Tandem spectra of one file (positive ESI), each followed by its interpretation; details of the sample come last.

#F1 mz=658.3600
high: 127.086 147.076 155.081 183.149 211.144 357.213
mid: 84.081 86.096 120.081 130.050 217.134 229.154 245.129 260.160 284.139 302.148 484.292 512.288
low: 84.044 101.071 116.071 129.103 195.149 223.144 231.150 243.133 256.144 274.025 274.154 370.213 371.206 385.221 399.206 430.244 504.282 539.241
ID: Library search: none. No confident formula. Fragments with one fitting formula: 155.081 C7H11N2O2+, 147.076 C5H11N2O3+, 130.050 C5H8NO3+, 127.086 C6H11N2O+, 120.081 C8H10N+, 86.096 C5H12N+, 84.081 C5H10N+, 84.044 C4H6NO+. Observed at 2.5 min.

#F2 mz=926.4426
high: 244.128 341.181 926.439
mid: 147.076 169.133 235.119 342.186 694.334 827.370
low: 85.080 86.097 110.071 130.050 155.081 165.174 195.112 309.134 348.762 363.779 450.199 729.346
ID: Ion formula probably C42H65N9NaO11S+. Another ion of the same compound would help confirm this. Observed at 2.6 min.
Fragment ions: m/z 926.439 C42H65N9NaO11S+ precursor; m/z 827.370 C37H56N8NaO10S+ (C5H9NO lost); m/z 235.119 C11H15N4O2+; m/z 169.133 C9H17N2O+; m/z 155.081 C7H11N2O2+; m/z 147.076 C5H11N2O3+; m/z 130.050 C5H8NO3+; m/z 110.071 C5H8N3+; m/z 86.097 C5H12N+

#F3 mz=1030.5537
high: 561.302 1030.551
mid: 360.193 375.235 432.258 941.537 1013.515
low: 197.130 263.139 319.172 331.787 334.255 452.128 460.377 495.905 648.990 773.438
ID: Composition C46H77N11NaO14+; not identified further. Another ion of the same compound would help confirm this. Observed at 2.7 min.

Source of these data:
Organism or sample type: Bacillus cereus
Instrument: Q Exactive
Preparation in this study: Solid LB culture, 48 h; LC-MS/MS on a Q Exactive.
Sample: strain: AH187; medium: LB agar; genotype: cesPT mutant; time: 48 h
Title: Baccereus
